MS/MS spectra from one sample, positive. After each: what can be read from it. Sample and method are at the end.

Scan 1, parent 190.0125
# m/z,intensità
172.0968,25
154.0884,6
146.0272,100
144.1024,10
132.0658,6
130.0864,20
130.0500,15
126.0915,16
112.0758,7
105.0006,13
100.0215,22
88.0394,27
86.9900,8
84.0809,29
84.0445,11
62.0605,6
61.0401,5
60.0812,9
Ion formula probably C5H5KN5O+. This ion alone may not settle the call. Some main peaks are unassigned, so the spectrum may be mixed. Retention time: 25 s.

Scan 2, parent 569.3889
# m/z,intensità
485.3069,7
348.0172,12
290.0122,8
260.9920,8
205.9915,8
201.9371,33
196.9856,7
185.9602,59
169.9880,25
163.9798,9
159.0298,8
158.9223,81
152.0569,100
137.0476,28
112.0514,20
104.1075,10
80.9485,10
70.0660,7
Small ions: 104.1075 C5H14NO+, 70.0660 C4H8N+. Retention time: 26 s.

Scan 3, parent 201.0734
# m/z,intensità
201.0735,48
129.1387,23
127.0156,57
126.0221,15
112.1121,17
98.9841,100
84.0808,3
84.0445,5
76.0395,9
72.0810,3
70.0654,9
Ion formula probably C7H14NaO5+. The call may need more than this one scan. Retention time: 28 s.

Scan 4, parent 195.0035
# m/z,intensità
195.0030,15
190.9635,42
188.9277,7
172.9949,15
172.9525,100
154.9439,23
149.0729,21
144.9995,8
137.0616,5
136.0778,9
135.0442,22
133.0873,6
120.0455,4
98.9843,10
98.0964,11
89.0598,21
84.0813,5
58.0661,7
Unassigned. Retention time: 41 s.

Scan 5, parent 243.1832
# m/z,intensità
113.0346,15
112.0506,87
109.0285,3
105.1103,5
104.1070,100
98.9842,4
Small ions: 113.0346 C4H5N2O2+, 104.1070 C5H14NO+. Possible markers: 104.1070 (choline). Retention time: 46 s.

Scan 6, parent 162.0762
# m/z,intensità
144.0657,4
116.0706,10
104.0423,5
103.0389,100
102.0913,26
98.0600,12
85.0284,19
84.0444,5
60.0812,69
Tentatively Glutamic acid gamma methyl ester, COC(=O)CCC(N)C(=O)O (C6H11NO4, [M+H]+). Likely class: Carboxylic acids and derivatives. Retention time: 47 s.
Assigned peaks: 116.0706 C5H10NO2+; 103.0389 C4H7O3+; 98.0600 C5H8NO+; 85.0284 C4H5O2+; 84.0444 C4H6NO+; 60.0812 C3H10N+
Chance of each structure for C6H11NO4 [M+H]+: Glutamic acid gamma methyl ester, COC(=O)CCC(N)C(=O)O, p=0.65; methyl glutamate, COC(=O)C(N)CCC(=O)O, p=0.03; none of these, p=0.32

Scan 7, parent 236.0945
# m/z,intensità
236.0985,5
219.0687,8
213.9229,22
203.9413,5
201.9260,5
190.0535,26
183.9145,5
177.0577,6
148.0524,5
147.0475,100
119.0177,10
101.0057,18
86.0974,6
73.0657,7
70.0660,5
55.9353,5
C9H18NO4S+; most likely C9H17NO4S as [M+H]+. No structure assigned. Retention time: 84 s.
Assigned peaks: 219.0687 C9H15O4S+; 190.0535 C7H12NO3S+; 177.0577 C7H13O3S+; 147.0475 C6H11O2S+; 101.0057 C4H5OS+; 86.0974 C5H12N+; 73.0657 C4H9O+; 70.0660 C4H8N+

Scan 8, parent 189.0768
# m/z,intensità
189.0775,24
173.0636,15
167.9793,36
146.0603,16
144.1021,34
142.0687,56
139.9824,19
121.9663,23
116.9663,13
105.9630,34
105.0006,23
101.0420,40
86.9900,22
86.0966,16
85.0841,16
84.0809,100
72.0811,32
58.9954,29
Unassigned. Retention time: 91 s.

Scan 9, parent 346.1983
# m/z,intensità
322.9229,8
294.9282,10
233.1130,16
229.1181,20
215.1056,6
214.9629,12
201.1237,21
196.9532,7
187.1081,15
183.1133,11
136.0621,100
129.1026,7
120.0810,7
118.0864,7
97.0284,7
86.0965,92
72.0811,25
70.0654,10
C15H28N3O6+; most likely C15H27N3O6 as [M+H]+. No structure assigned. Likely class: Polypeptides. Retention time: 113 s.
Assigned peaks: 233.1130 C9H17N2O5+; 229.1181 C10H17N2O4+; 201.1237 C9H17N2O3+; 187.1081 C8H15N2O3+; 183.1133 C9H15N2O2+; 129.1026 C6H13N2O+; 120.0810 C8H10N+; 118.0864 C5H12NO2+; 97.0284 C5H5O2+; 86.0965 C5H12N+; 72.0811 C4H10N+; 70.0654 C4H8N+
Chance of each structure for C15H27N3O6 [M+H]+: Ile-Asp-Val, CCC(C)C(N)C(=O)NC(CC(=O)O)C(=O)NC(C(=O)O)C(C)C, p=0.48; Leu-Asp-Val, CC(C)CC(N)C(=O)NC(CC(=O)O)C(=O)NC(C(=O)O)C(C)C, p=0.17; none of these, p=0.35

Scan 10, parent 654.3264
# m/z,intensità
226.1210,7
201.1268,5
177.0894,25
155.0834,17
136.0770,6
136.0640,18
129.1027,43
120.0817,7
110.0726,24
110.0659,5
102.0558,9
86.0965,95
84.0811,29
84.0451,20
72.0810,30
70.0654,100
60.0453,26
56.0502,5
Small ions: 120.0817 C8H10N+, 102.0558 C4H8NO2+, 86.0965 C5H12N+, 84.0811 C5H10N+, 84.0451 C4H6NO+, 72.0810 C4H10N+, 70.0654 C4H8N+, 60.0453 C2H6NO+. Possible markers: 86.0965 (leucine or isoleucine immonium), 84.0811 (lysine or pipecolate immonium), 84.0451 (glutamate or glutamine fragment). Retention time: 157 s.

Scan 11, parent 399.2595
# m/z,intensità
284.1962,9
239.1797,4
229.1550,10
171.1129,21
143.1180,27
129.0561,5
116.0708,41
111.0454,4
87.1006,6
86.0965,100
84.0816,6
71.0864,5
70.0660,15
Tentatively Ile-Gly-Leu-Pro, CCC(C)C(N)C(=O)NCC(=O)NC(CC(C)C)C(=O)N1CCCC1C(=O)O or a related isomer (C19H34N4O5, [M+H]+). Retention time: 158 s.
Assigned peaks: 284.1962 C14H26N3O3+; 229.1550 C11H21N2O3+; 171.1129 C8H15N2O2+; 143.1180 C7H15N2O+; 116.0708 C5H10NO2+; 86.0965 C5H12N+; 84.0816 C5H10N+; 71.0864 C5H11+; 70.0660 C4H8N+

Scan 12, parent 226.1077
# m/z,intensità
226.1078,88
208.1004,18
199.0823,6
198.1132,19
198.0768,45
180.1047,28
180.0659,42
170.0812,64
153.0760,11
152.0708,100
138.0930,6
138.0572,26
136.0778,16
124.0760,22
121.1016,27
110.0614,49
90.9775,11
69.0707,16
Ion formula probably C11H16NO4+. Retention time: 178 s.
Assigned peaks: 226.1078 precursor; 198.1132 C10H16NO3+; 198.0768 C9H12NO4+; 180.0659 C9H10NO3+; 170.0812 C8H12NO3+; 152.0708 C8H10NO2+; 124.0760 C7H10NO+; 121.1016 C9H13+; 69.0707 C5H9+

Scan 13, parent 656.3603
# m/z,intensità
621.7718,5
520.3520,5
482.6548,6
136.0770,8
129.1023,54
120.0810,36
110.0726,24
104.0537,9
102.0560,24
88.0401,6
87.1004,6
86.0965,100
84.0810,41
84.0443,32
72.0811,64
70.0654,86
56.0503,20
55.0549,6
Small ions: 120.0810 C8H10N+, 102.0560 C4H8NO2+, 88.0401 C3H6NO2+, 86.0965 C5H12N+, 84.0810 C5H10N+, 84.0443 C4H6NO+, 72.0811 C4H10N+, 70.0654 C4H8N+, 56.0503 C3H6N+, 55.0549 C4H7+. Possible markers: 120.0810 (phenylalanine immonium), 86.0965 (leucine or isoleucine immonium), 84.0810 (lysine or pipecolate immonium). Retention time: 194 s.

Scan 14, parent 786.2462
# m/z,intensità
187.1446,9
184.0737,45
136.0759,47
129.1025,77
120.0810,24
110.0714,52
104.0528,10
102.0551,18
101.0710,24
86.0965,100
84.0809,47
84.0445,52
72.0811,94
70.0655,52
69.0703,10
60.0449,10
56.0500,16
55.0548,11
Small ions: 120.0810 C8H10N+, 102.0551 C4H8NO2+, 101.0710 C4H9N2O+, 86.0965 C5H12N+, 84.0809 C5H10N+, 84.0445 C4H6NO+, 72.0811 C4H10N+, 70.0655 C4H8N+, 69.0703 C5H9+, 60.0449 C2H6NO+, 56.0500 C3H6N+, 55.0548 C4H7+. Possible markers: 120.0810 (phenylalanine immonium), 84.0809 (lysine or pipecolate immonium), 84.0445 (glutamate or glutamine fragment). Retention time: 201 s.

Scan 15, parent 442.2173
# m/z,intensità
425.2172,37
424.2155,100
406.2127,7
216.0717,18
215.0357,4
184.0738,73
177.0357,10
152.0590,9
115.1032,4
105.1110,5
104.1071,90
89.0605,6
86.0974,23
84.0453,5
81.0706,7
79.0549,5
C18H37NO9P+; most likely C18H36NO9P as [M+H]+. No structure assigned. Retention time: 204 s.
Assigned peaks: 184.0738 C5H15NO4P+; 104.1071 C5H14NO+; 89.0605 C4H9O2+; 86.0974 C5H12N+; 84.0453 C4H6NO+; 81.0706 C6H9+; 79.0549 C6H7+

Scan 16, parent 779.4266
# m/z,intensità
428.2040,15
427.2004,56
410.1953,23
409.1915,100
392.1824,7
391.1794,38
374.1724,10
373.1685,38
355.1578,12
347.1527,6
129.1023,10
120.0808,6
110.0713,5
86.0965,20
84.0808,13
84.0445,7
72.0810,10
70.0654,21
Small ions: 120.0808 C8H10N+, 86.0965 C5H12N+, 84.0808 C5H10N+, 84.0445 C4H6NO+, 72.0810 C4H10N+, 70.0654 C4H8N+. Possible markers: 86.0965 (leucine or isoleucine immonium), 70.0654 (proline immonium). Retention time: 205 s.

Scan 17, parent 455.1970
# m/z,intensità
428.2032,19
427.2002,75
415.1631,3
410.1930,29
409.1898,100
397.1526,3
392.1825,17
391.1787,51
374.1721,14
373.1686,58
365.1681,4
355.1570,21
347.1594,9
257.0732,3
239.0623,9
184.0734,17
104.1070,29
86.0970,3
Losses from the precursor: CH2O2 to 409.1898. Small ions: 104.1070 C5H14NO+. Possible markers: 104.1070 (choline). Retention time: 205 s.

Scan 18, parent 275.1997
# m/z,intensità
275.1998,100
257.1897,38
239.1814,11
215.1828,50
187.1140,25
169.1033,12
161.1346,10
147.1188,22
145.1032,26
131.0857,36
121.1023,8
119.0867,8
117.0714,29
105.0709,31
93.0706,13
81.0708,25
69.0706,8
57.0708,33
Ion formula C18H27O2+; adduct and structure open. Retention time: 235 s.
Assigned peaks: 275.1998 precursor; 257.1897 C18H25O+; 131.0857 C10H11+; 121.1023 C9H13+; 119.0867 C9H11+; 105.0709 C8H9+; 93.0706 C7H9+; 81.0708 C6H9+; 69.0706 C5H9+; 57.0708 C4H9+

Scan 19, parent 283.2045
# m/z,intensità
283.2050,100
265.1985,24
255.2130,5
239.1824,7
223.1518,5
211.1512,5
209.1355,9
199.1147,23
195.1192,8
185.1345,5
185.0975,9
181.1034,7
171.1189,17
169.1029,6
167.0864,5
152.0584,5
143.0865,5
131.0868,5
Ion formula probably C20H27O+. May be an in-source fragment. Retention time: 235 s.

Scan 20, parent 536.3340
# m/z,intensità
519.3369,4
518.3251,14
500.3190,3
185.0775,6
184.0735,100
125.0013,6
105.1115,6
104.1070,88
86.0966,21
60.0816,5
Tentatively the lipid LPC 18:2;O (C26H50NO8P, [M+H]+). Retention time: 253 s.
Assigned peaks: 518.3251 C26H49NO7P+; 184.0735 C5H15NO4P+; 104.1070 C5H14NO+; 86.0966 C5H12N+; 60.0816 C3H10N+

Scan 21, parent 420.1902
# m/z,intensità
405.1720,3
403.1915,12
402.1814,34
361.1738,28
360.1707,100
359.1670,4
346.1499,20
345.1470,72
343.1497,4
Losses from the precursor: H2O to 402.1814, C2H4O2 to 360.1707. Tentative formulas, best first: C21H27FN3O5+ (80% of fragment height). If right, neutral C21H26FN3O5, [M+H]+. Under C21H27FN3O5+: peaks explained: 402.1814 C21H25FN3O4+, 360.1707 C19H23FN3O3+. Retention time: 265 s.

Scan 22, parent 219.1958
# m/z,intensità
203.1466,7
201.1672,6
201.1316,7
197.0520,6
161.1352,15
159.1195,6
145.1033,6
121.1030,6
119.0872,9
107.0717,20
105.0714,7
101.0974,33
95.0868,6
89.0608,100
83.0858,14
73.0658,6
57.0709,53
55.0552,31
C12H27O3+; most likely C12H26O3 as [M+H]+. No structure assigned. Likely class: Organooxygen compounds. A better scan would help confirm this. Retention time: 302 s.
Assigned peaks: 83.0858 C6H11+; 73.0658 C4H9O+; 57.0709 C4H9+; 55.0552 C4H7+
Chance of each structure for C12H26O3 [M+H]+: 1-[2-(2-butoxyethoxy)ethoxy]butane, CCCCOCCOCCOCCCC, p=0.43; none of these, p=0.57

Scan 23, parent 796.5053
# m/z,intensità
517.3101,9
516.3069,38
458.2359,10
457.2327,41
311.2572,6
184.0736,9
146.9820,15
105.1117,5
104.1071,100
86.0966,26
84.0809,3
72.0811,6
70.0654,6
Small ions: 104.1071 C5H14NO+, 86.0966 C5H12N+, 72.0811 C4H10N+, 70.0654 C4H8N+. Possible markers: 104.1071 (choline). Retention time: 303 s.

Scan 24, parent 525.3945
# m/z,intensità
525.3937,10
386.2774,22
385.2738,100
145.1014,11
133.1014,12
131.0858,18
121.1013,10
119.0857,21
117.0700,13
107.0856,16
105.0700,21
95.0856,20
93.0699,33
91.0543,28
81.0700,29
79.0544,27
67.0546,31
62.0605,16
Small ions: 145.1014 C11H13+, 133.1014 C10H13+, 131.0858 C10H11+, 121.1013 C9H13+, 119.0857 C9H11+, 117.0700 C9H9+, 107.0856 C8H11+, 105.0700 C8H9+, 95.0856 C7H11+, 93.0699 C7H9+, 91.0543 C7H7+, 81.0700 C6H9+, 79.0544 C6H7+, 67.0546 C5H7+, 62.0605 C2H8NO+. Possible markers: 91.0543 (benzyl or tropylium). Retention time: 303 s.

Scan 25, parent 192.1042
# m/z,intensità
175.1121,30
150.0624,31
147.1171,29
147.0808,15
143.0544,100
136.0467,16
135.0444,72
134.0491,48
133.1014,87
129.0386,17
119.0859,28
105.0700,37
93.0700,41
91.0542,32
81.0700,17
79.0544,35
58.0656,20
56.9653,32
Small ions: 119.0859 C9H11+, 58.0656 C3H8N+. Retention time: 304 s.

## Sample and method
Source: Mus musculus
Mass spectrometer: Q-Exactive
Preparation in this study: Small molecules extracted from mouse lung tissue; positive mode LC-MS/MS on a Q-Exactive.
Run details: method: positive mode LC-MS/MS, Q-Exactive; material: lung tissue; latitude and longitude as deposited: 32.84 N, 117.26 W; setting: In chamber; medium: high-fat diet; time: 6 weeks; genotype: LDLR knockout; treatment: intermittent hypoxia/hypercapnia (IHH)
Title: Mouse Lung Tissue Extract
